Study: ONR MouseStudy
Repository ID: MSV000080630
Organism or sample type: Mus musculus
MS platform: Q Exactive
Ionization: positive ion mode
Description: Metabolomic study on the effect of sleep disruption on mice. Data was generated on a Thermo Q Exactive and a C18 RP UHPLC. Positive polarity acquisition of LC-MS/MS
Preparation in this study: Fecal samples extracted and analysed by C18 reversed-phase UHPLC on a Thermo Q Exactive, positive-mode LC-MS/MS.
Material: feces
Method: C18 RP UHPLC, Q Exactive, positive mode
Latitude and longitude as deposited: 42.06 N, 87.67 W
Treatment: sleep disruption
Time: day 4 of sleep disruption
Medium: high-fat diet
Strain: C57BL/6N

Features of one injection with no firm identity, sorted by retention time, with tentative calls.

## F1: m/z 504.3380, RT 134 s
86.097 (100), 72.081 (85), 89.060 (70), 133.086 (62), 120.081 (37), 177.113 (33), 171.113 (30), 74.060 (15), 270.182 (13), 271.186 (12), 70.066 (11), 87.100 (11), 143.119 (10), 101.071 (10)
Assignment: Composition C22H50NO11+; not identified further. Class: Organooxygen compounds. A better scan would help confirm this.
Peak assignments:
  177.113 = C8H17O4+
  133.086 = C6H13O3+
  89.060 = C4H9O2+

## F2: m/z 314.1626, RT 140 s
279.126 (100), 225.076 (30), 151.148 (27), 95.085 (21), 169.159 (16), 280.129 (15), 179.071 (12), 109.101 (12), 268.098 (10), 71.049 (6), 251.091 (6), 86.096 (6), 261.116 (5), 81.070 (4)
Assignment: Losses from the precursor: H2O + NH3 to 279.126. Fragments with one fitting formula: 151.148 C11H19+, 109.101 C8H13+, 95.085 C7H11+, 86.096 C5H12N+. Formula: undetermined. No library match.

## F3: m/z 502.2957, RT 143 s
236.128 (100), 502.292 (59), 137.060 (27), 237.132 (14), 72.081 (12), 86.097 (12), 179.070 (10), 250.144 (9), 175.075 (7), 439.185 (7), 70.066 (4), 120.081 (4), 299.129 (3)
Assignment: Fragments with one fitting formula: 86.097 C5H12N+, 72.081 C4H10N+. Ranked ion formulas (unconfirmed): C24H44N3O6S+, score 0.24. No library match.

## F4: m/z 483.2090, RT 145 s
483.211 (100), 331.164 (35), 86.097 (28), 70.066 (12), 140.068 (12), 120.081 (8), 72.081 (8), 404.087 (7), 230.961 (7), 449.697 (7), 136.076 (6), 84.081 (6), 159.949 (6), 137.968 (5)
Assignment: Fragments with one fitting formula: 136.076 C8H10NO+, 120.081 C8H10N+, 86.097 C5H12N+, 84.081 C5H10N+, 72.081 C4H10N+, 70.066 C4H8N+. Commonly read as 136.076 (tyrosine immonium), 120.081 (phenylalanine immonium), 86.097 (leucine or isoleucine immonium), though other structures fit. Formula: undetermined. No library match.

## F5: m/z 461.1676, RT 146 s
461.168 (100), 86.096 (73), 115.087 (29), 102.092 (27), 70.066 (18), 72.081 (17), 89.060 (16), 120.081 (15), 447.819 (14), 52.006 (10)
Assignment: C24H26N2NaO6+; most likely C24H26N2O6 as [M+Na]+. No structure assigned. This ion alone may not settle the call.
Peak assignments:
  461.168 = C24H26N2NaO6+ precursor
  120.081 = C8H10N+
  115.087 = C5H11N2O+
  102.092 = C5H12NO+
  86.096 = C5H12N+
  72.081 = C4H10N+
  70.066 = C4H8N+
  52.006 = C2N2+•

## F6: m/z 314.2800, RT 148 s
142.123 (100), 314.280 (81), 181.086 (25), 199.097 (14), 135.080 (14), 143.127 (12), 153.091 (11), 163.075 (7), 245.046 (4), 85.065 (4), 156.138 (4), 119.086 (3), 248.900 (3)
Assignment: Ranked ion formulas (unconfirmed): C17H36N3O2+, score 0.61. The first would be C17H35N3O2 as [M+H]+. Under C17H36N3O2+: fragment formulas: 163.075 C10H11O2+, 153.091 C9H13O2+, 142.123 C8H16NO+, 135.080 C9H11O+. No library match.

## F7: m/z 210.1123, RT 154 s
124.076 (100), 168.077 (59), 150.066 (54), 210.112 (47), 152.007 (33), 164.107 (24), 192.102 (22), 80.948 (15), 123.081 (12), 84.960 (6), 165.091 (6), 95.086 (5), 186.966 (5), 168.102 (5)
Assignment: Composition C11H16NO3+; not identified further.

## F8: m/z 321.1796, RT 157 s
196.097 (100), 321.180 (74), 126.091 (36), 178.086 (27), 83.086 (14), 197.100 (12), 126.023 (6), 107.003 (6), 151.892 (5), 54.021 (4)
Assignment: Fragments with one fitting formula: 83.086 C6H11+. Ranked ion formulas (unconfirmed): C17H25N2O4+, score 0.19. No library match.

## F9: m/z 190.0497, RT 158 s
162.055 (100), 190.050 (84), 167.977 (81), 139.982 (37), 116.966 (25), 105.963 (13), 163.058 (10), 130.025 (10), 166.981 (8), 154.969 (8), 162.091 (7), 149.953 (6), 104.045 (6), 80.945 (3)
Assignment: [M+H]+ of C10H7NO3; a weak lead is Kynurenic acid, O=C(O)c1cc(=O)c2ccccc2[nH]1 or something close to it.

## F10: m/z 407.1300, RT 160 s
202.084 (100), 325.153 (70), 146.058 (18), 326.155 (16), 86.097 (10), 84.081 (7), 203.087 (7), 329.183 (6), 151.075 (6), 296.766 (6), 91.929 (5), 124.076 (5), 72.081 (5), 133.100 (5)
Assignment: Fragments with one fitting formula: 124.076 C7H10NO+, 86.097 C5H12N+, 84.081 C5H10N+, 72.081 C4H10N+. Ranked ion formulas (unconfirmed): C16H27N2O6S2+, score 0.09. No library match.

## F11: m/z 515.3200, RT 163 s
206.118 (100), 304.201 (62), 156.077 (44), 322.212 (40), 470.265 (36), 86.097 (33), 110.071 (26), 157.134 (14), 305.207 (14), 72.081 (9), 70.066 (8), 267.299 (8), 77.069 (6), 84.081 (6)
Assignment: Losses from the precursor: C2H7N to 470.265. Fragments with one fitting formula: 156.077 C6H10N3O2+, 86.097 C5H12N+, 84.081 C5H10N+, 72.081 C4H10N+, 70.066 C4H8N+. Commonly read as 86.097 (leucine or isoleucine immonium), though other structures fit. Formula: undetermined. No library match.

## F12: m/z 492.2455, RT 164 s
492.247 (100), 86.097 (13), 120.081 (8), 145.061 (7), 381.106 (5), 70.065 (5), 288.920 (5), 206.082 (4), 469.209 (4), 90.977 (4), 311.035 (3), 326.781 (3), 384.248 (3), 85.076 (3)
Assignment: Best ion formula, uncertain: C23H34N5O7+. The call may need more than this one scan.
Peak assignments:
  492.247 = C23H34N5O7+ precursor
  206.082 = C11H12NO3+
  145.061 = C5H9N2O3+
  120.081 = C8H10N+
  86.097 = C5H12N+
  85.076 = C4H9N2+
  70.065 = C4H8N+
Candidates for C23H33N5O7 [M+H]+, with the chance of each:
  CC(C)C(NC(=O)CN)C(=O)N1CC(O)CC1C(=O)NCC(=O)NC(Cc1ccccc1)C(=O)O (in silico): 12%
  something else: 88%

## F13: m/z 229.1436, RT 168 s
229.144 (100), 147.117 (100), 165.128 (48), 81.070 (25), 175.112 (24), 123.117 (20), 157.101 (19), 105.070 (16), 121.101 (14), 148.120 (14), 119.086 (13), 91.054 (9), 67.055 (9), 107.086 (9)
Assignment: Likely the lipid FA 12:2;O2 (C12H20O4, [M+H]+).
Peak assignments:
  229.144 = C12H21O4+ precursor
  175.112 = C12H15O+
  165.128 = C11H17O+
  157.101 = C12H13+
  147.117 = C11H15+
  123.117 = C9H15+
  121.101 = C9H13+
  119.086 = C9H11+
  107.086 = C8H11+
  105.070 = C8H9+
  91.054 = C7H7+
  81.070 = C6H9+
  67.055 = C5H7+

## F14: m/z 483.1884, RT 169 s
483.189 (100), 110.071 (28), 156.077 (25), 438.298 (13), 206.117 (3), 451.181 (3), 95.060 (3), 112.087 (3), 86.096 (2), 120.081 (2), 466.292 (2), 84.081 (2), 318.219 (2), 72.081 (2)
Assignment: Fragments with one fitting formula: 120.081 C8H10N+, 112.087 C5H10N3+, 95.060 C5H7N2+, 86.096 C5H12N+, 84.081 C5H10N+, 72.081 C4H10N+. Formula: undetermined. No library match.

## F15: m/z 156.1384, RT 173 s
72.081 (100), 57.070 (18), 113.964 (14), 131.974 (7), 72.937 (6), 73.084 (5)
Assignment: C9H18NO+; most likely C9H17NO as [M+H]+. No structure assigned.
Peak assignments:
  72.081 = C4H10N+
  57.070 = C4H9+
